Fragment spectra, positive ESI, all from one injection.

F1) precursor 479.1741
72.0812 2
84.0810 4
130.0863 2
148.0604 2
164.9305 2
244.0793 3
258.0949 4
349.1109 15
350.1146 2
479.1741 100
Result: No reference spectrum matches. Candidate ion formulas, none certain: C25H27N4O4S+ 0.18. Fragments with one fitting formula: 84.0810 C5H10N+, 72.0812 C4H10N+. RT = 0.3 min

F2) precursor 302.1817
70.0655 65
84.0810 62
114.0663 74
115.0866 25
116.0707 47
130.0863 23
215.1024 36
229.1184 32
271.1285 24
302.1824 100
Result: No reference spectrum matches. Candidate ion formulas, none certain: C12H24N5O4+ 0.28. Fragments with one fitting formula: 115.0866 C5H11N2O+, 84.0810 C5H10N+, 70.0655 C4H8N+. RT = 0.4 min

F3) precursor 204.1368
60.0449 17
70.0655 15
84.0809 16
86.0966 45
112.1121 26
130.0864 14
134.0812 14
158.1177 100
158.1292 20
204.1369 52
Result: Ion formula probably C13H18NO+. This spectrum alone may not be enough to confirm it. RT = 0.4 min

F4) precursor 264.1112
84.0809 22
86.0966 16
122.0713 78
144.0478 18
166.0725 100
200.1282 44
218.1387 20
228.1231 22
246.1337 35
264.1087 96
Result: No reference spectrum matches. No formula scored well. Fragments with one fitting formula: 86.0966 C5H12N+, 84.0809 C5H10N+. RT = 0.4 min

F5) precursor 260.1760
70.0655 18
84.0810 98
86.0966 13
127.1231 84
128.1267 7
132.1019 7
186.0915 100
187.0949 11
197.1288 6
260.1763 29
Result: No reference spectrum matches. Candidate ion formulas, none certain: C15H22N3O+ 0.20. Fragments with one fitting formula: 127.1231 C7H15N2+, 86.0966 C5H12N+, 84.0810 C5H10N+, 70.0655 C4H8N+. RT = 0.8 min

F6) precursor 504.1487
70.0656 14 C4H8N+
84.0810 13 C5H10N+
86.0964 10 C5H12N+
116.0707 13 C5H10NO2+
156.0515 30
174.0550 100 C10H8NO2+
321.1082 36
329.0987 11
349.1050 14
375.1053 39 C15H15N6O6+
Result: Ion formula probably C20H22N7O9+. Class: Carboxylic acids and derivatives. (p = 0.66). RT = 0.9 min

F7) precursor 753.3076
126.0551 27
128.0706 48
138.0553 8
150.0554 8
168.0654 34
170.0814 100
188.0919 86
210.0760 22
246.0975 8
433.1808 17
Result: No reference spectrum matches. Candidate ion formulas, none certain: C35H49N2O16+ 0.12. Fragments with one fitting formula: 170.0814 C8H12NO3+, 138.0553 C7H8NO2+, 126.0551 C6H8NO2+. RT = 1.2 min

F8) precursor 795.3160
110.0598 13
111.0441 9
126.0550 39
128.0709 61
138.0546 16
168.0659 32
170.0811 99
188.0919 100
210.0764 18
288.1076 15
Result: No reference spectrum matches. No formula scored well. Fragments with one fitting formula: 168.0659 C8H10NO3+, 128.0709 C6H10NO2+. RT = 1.6 min

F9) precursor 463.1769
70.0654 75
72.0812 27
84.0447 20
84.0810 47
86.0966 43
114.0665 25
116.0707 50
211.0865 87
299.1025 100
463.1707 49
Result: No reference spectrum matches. No formula scored well. Fragments with one fitting formula: 116.0707 C5H10NO2+, 86.0966 C5H12N+, 84.0810 C5H10N+, 84.0447 C4H6NO+, 72.0812 C4H10N+, 70.0654 C4H8N+. RT = 1.7 min

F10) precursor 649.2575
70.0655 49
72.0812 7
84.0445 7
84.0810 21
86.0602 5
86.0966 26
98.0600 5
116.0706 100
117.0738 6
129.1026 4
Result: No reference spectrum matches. Candidate ion formulas, none certain: C29H42N2NaO13+ 0.17. Fragments with one fitting formula: 116.0706 C5H10NO2+, 86.0966 C5H12N+, 86.0602 C4H8NO+, 84.0810 C5H10N+, 84.0445 C4H6NO+, 72.0812 C4H10N+, 70.0655 C4H8N+. RT = 1.9 min

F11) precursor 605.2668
70.0654 100 C4H8N+
72.0811 20 C4H10N+
84.0447 30 C4H6NO+
84.0810 30 C5H10N+
86.0967 32 C5H12N+
116.0706 31 C5H10NO2+
212.0673 20
229.0934 34
263.1374 28 C10H15N8O+
343.1336 20
Result: C26H37N8O9+; most likely C26H36N8O9 as [M+H]+. No structure assigned. Class: Polypeptides. (p = 0.89). RT = 2.0 min.
Candidates for C26H36N8O9 [M+H]+, with the chance of each: NC(=O)CC(N)C(=O)NC(CC(N)=O)C(=O)NC(CC(N)=O)C(=O)N1CCCC1C(=O)NC(Cc1ccccc1)C(=O)O (in silico) (0.22); other (0.78)

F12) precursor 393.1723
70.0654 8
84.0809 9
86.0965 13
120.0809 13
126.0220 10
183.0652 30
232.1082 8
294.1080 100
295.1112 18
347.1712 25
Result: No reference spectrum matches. No formula scored well. Fragments with one fitting formula: 120.0809 C8H10N+, 86.0965 C5H12N+, 84.0809 C5H10N+, 70.0654 C4H8N+. RT = 2.5 min

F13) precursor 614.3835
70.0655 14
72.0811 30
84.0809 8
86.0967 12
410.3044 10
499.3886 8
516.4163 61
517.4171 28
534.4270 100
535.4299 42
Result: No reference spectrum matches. No formula scored well. Mass differences fit SO3 to 534.4270. Fragments with one fitting formula: 86.0967 C5H12N+, 84.0809 C5H10N+, 72.0811 C4H10N+, 70.0655 C4H8N+. RT = 3.0 min

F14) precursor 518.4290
72.0810 23 C4H10N+
104.1069 6 C5H14NO+
112.1120 5 C7H14N+
126.0219 8
394.3103 8
412.3202 10
448.3423 27
500.4221 6 C31H54N3O2+ (loss of H2O)
501.4054 13 C31H53N2O3+ (loss of NH3)
518.4314 100 C31H56N3O3+ precursor
Result: Ion formula probably C31H56N3O3+. (p = 0.77). RT = 3.1 min

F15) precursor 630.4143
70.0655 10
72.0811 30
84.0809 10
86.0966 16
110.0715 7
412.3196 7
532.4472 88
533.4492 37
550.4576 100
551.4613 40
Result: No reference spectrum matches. No formula scored well. Mass differences fit SO3 to 550.4576. Fragments with one fitting formula: 86.0966 C5H12N+, 84.0809 C5H10N+, 72.0811 C4H10N+, 70.0655 C4H8N+. RT = 3.1 min

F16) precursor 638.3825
72.0810 20 C4H10N+
345.1445 34
500.4182 9 C29H55N3NaO2+
501.4057 13 C28H57N2O3S+
518.4313 100 C29H57N3NaO3+
519.4348 41
540.4129 42 C31H55N3NaO3+ (loss of H2O4S)
541.4174 18
558.4243 8 C31H57N3NaO4+ (loss of SO3)
638.3802 22 C31H57N3NaO7S+ precursor
Result: C31H57N3NaO7S+; most likely C31H57N3O7S as [M+Na]+. No structure assigned. Another ion of the same compound would help confirm this. (p = 0.74). RT = 3.1 min

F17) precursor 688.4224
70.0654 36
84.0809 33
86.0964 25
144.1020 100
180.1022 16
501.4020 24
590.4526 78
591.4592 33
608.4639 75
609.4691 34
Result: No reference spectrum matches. No formula scored well. Mass differences fit SO3 to 608.4639. Fragments with one fitting formula: 144.1020 C7H14NO2+, 86.0964 C5H12N+, 84.0809 C5H10N+, 70.0654 C4H8N+. RT = 3.2 min

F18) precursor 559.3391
70.0655 11 C4H8N+
72.0811 32 C4H10N+
408.3260 14
425.3535 26
426.3494 9
443.3635 28
444.3656 10
461.3737 100 C28H49N2O3+ (loss of H2O4S)
462.3771 36
479.3840 19 C28H51N2O4+ (loss of SO3)
Result: C28H51N2O7S+; most likely C28H50N2O7S as [M+H]+. No structure assigned. Class: Steroids and steroid derivatives. This scan alone may not settle the call. (p = 0.83). RT = 3.3 min.
Candidates for C28H50N2O7S [M+H]+, with the chance of each: CC(CCC(=O)NCCCCN)C1CCC2C3C(O)CC4CC(OS(=O)(=O)O)CCC4(C)C3CC(O)C12C (in silico) (0.14); CC(CCC(=O)NCCCCN)C1CCC2C3C(O)CC4CC(O)CCC4(C)C3CC(OS(=O)(=O)O)C12C (in silico) (0.03); other (0.83)

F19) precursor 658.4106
72.0811 6 C4H10N+
100.0757 12 C5H10NO+
394.3120 7
412.3212 11 C27H42NO2+
430.3326 8
542.4318 12
560.4426 63 C33H58N3O4+ (loss of H2O4S)
561.4451 26
578.4529 100 C33H60N3O5+ (loss of SO3)
579.4563 41
Result: Ion formula probably C33H60N3O8S+. (p = 0.61). RT = 3.3 min.
Candidates for C33H59N3O8S [M+H]+, with the chance of each: CC(=O)NCCCCNCCCNC(=O)CCC(C)C1CCC2C3C(O)CC4CC(OS(=O)(=O)O)CCC4(C)C3CC(O)C12C (in silico) (0.08); CC(=O)NCCCNCCCCNC(=O)CCC(C)C1CCC2C3C(O)CC4CC(OS(=O)(=O)O)CCC4(C)C3CC(O)C12C (in silico) (0.04); CC(=O)NCCCCNCCCNC(=O)CCC(C)C1CCC2C3C(OS(=O)(=O)O)CC4CC(O)CCC4(C)C3CC(O)C12C (in silico) (0.03); other (0.85)

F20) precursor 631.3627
86.0964 13 C5H12N+
112.0757 11 C6H10NO+
126.0913 30 C7H12NO+
143.1179 13 C7H15N2O+
412.3209 19 C27H42NO2+
515.3846 19
533.3944 100 C31H53N2O5+ (loss of H2O4S)
534.3984 41
551.4047 100 C31H55N2O6+ (loss of SO3)
552.4064 37
Result: Ion formula probably C31H55N2O9S+. (p = 0.56). RT = 3.3 min

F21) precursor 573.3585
70.0655 11 C4H8N+
84.0809 12 C5H10N+
86.0965 48 C5H12N+
439.3701 27 C26H51N2OS+
440.3705 12
457.3793 26
458.3822 9
475.3896 100 C29H51N2O3+ (loss of H2O4S)
476.3924 38
493.4012 24 C29H53N2O4+ (loss of SO3)
Result: C29H53N2O7S+; most likely C29H52N2O7S as [M+H]+. No structure assigned. Class: Steroids and steroid derivatives. (p = 0.88). RT = 3.3 min.
Candidates for C29H52N2O7S [M+H]+, with the chance of each: CC(CCC(=O)NCCCCCN)C1CCC2C3C(O)CC4CC(OS(=O)(=O)O)CCC4(C)C3CC(O)C12C (in silico) (0.09); CC(CCC(=O)NCCCCCN)C1CCC2C3C(OS(=O)(=O)O)CC4CC(O)CCC4(C)C3CC(O)C12C (in silico) (0.03); CC(CCC(=O)NCCCCCN)C1CCC2C3C(O)CC4CC(O)CCC4(C)C3CC(OS(=O)(=O)O)C12C (in silico) (0.03); other (0.85)

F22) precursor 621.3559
329.1869 6
373.1745 7 C18H26N2NaO5+
412.3219 7
464.2221 6
483.3944 9 C29H52N2NaO2+
501.4048 100 C29H54N2NaO3+
502.4081 35
523.3867 26 C31H52N2NaO3+ (loss of H2O4S)
524.3896 11
621.3521 15 C31H54N2NaO7S+ precursor
Result: Ion formula probably C31H54N2NaO7S+. Class: Steroids and steroid derivatives. (p = 0.65). RT = 3.4 min

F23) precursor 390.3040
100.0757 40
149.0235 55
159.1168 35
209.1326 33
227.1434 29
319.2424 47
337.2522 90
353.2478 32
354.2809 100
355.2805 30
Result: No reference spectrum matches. No formula scored well. Fragments with one fitting formula: 159.1168 C12H15+. RT = 3.4 min

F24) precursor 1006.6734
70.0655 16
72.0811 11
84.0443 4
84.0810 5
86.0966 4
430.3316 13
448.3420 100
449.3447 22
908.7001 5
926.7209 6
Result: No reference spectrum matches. No formula scored well. Fragments with one fitting formula: 84.0810 C5H10N+, 72.0811 C4H10N+, 70.0655 C4H8N+. RT = 4.0 min

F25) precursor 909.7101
145.1010 24 C11H13+
309.2572 78 C23H33+
310.2613 24
337.2525 22 C24H33O+
355.2633 61 C24H35O2+
356.2663 24
373.2739 100 C24H37O3+
374.2770 26
391.2840 88
392.2894 36
Result: Tentatively the lipid CAR 18:0;O (C25H49NO5, [2M+Na]+). Another ion of the same compound would help confirm this. (p = 0.64). RT = 4.7 min

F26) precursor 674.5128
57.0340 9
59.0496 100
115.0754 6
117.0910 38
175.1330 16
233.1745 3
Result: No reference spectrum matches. Candidate ion formulas, none certain: C37H73NO7P+ 0.52; C44H68NO4+ 0.15. The first would be C37H72NO7P as [M+H]+. Under C37H73NO7P+: peaks explained: 175.1330 C9H19O3+, 117.0910 C6H13O2+, 115.0754 C6H11O2+, 59.0496 C3H7O+, 57.0340 C3H5O+. RT = 4.9 min

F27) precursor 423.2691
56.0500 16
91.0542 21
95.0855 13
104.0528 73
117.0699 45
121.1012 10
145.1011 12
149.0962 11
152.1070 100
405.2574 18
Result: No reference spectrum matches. No formula scored well. Mass differences fit H2O to 405.2574. Fragments with one fitting formula: 145.1011 C11H13+, 121.1012 C9H13+, 117.0699 C9H9+, 95.0855 C7H11+, 91.0542 C7H7+, 56.0500 C3H6N+. RT = 5.0 min

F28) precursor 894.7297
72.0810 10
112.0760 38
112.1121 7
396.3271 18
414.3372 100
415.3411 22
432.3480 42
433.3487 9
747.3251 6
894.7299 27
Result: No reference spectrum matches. No formula scored well. Fragments with one fitting formula: 112.1121 C7H14N+, 112.0760 C6H10NO+, 72.0810 C4H10N+. RT = 5.1 min

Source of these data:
Organism: Mus musculus
Acquired on: Q Exactive
Study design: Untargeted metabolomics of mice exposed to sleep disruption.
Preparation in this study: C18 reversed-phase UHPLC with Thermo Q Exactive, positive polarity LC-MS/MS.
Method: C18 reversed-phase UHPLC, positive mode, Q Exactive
Treatment: sleep disruption (group not specified)
Strain: C57BL/6N
Study: ONR MouseStudy
MassIVE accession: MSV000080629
